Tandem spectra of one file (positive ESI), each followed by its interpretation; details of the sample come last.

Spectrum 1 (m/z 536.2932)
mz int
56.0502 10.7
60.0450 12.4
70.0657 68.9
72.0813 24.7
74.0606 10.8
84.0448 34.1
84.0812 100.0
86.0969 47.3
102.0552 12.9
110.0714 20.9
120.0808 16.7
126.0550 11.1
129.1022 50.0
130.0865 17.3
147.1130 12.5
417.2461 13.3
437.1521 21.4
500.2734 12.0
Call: Neutral losses: 2 H2O to 500.2734. Small ions: 147.1130 C6H15N2O2+, 120.0808 C8H10N+, 110.0714 C5H8N3+, 102.0552 C4H8NO2+, 86.0969 C5H12N+, 84.0812 C5H10N+, 84.0448 C4H6NO+, 74.0606 C3H8NO+, 72.0813 C4H10N+, 70.0657 C4H8N+, 60.0450 C2H6NO+, 56.0502 C3H6N+. RT 37 s.

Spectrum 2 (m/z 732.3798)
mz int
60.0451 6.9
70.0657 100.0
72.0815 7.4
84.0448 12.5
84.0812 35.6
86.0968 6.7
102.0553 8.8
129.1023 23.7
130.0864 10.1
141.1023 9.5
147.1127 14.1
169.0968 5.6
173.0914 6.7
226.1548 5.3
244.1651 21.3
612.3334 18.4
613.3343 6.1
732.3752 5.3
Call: Small ions: 147.1127 C6H15N2O2+, 102.0553 C4H8NO2+, 86.0968 C5H12N+, 84.0812 C5H10N+, 84.0448 C4H6NO+, 72.0815 C4H10N+, 70.0657 C4H8N+, 60.0451 C2H6NO+. RT 45 s.

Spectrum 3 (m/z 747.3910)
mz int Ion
55.0549 8.8 C4H7+
60.0452 12.7 C2H6NO+
70.0657 32.3 C4H8N+
72.0813 72.5 C4H10N+
84.0448 27.4 C4H6NO+
84.0812 100.0 C5H10N+
86.0969 79.0 C5H12N+
102.0553 32.9 C4H8NO2+
117.0659 9.8 C4H9N2O2+
129.1023 51.3 C6H13N2O+
130.0863 25.2 C6H12NO2+
145.0611 14.1 C5H9N2O3+
147.1128 18.0 C6H15N2O2+
185.1649 19.3 C10H21N2O+
187.0711 7.9 C7H11N2O4+
226.1182 6.9 C10H16N3O3+
262.1398 18.8 C10H20N3O5+
747.3884 32.9 precursor
Call: Tentatively CC(C)CC(NC(=O)C(N)C(C)C)C(=O)NC(CO)C(=O)NCC(=O)NC(CCC(=O)O)C(=O)NC(CC(=O)O)C(=O)NC(CCCCN)C(=O)O or a related isomer (C31H54N8O13, [M+H]+). RT 47 s.
Possible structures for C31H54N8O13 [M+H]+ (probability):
CC(C)CC(NC(=O)C(N)C(C)C)C(=O)NC(CO)C(=O)NCC(=O)NC(CCC(=O)O)C(=O)NC(CC(=O)O)C(=O)NC(CCCCN)C(=O)O, p=33%
something else, p=67%

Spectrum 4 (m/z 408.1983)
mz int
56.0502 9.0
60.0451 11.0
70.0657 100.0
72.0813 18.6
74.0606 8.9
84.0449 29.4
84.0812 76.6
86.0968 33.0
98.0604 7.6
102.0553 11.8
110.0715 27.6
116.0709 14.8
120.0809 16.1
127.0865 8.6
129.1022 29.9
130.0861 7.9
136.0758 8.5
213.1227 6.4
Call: Small ions: 120.0809 C8H10N+, 116.0709 C5H10NO2+, 110.0715 C5H8N3+, 102.0553 C4H8NO2+, 98.0604 C5H8NO+, 86.0968 C5H12N+, 84.0812 C5H10N+, 84.0449 C4H6NO+, 74.0606 C3H8NO+, 72.0813 C4H10N+, 70.0657 C4H8N+, 60.0451 C2H6NO+, 56.0502 C3H6N+. Formula candidates: C16H30N3O9+ (97% of fragment height). RT 49 s.

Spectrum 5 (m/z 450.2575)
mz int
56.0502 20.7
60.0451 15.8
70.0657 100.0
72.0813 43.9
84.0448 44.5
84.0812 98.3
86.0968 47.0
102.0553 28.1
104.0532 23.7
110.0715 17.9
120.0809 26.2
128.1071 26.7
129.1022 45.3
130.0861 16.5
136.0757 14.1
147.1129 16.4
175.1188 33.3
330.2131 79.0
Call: Small ions: 147.1129 C6H15N2O2+, 120.0809 C8H10N+, 110.0715 C5H8N3+, 102.0553 C4H8NO2+, 86.0968 C5H12N+, 84.0812 C5H10N+, 84.0448 C4H6NO+, 72.0813 C4H10N+, 70.0657 C4H8N+, 60.0451 C2H6NO+, 56.0502 C3H6N+. RT 53 s.

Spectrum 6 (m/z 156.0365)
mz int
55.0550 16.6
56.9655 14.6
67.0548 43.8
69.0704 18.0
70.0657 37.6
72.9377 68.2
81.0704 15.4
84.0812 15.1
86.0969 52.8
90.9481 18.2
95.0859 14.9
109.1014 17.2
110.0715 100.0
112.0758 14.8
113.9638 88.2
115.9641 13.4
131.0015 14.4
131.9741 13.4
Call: No confident match or formula. RT 55 s.

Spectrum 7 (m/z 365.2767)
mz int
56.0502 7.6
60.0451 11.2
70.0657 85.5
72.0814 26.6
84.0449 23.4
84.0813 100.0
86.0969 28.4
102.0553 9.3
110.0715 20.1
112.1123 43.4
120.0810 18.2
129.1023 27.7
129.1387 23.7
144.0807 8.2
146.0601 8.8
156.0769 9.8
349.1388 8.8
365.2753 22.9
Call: Small ions: 156.0769 C6H10N3O2+, 144.0807 C10H10N+, 129.1387 C7H17N2+, 120.0810 C8H10N+, 112.1123 C7H14N+, 110.0715 C5H8N3+, 102.0553 C4H8NO2+, 86.0969 C5H12N+, 84.0813 C5H10N+, 84.0449 C4H6NO+, 72.0814 C4H10N+, 70.0657 C4H8N+, 60.0451 C2H6NO+, 56.0502 C3H6N+. RT 63 s.

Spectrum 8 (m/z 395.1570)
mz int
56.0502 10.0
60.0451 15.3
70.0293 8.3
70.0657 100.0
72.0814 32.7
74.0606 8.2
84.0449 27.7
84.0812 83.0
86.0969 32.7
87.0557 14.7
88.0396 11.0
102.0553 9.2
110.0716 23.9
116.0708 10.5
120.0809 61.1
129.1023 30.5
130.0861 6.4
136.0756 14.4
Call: Small ions: 120.0809 C8H10N+, 116.0708 C5H10NO2+, 110.0716 C5H8N3+, 102.0553 C4H8NO2+, 88.0396 C3H6NO2+, 87.0557 C3H7N2O+, 86.0969 C5H12N+, 84.0812 C5H10N+, 84.0449 C4H6NO+, 74.0606 C3H8NO+, 72.0814 C4H10N+, 70.0657 C4H8N+, 70.0293 C3H4NO+, 60.0451 C2H6NO+, 56.0502 C3H6N+. Formula candidates: C17H23N4O7+ (100% of fragment height). RT 81 s.

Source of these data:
Species: Mus musculus
Instrument: Q Exactive Plus
Study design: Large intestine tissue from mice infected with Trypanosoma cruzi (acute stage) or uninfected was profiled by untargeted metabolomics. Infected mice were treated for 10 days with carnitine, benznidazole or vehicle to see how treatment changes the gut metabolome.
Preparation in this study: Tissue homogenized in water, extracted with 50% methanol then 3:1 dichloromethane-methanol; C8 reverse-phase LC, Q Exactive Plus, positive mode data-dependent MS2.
Health: uninfected
Time: 10 days of treatment
Treatment: none (uninfected)
Intestine segment position: A
Material: large intestine tissue
Dataset: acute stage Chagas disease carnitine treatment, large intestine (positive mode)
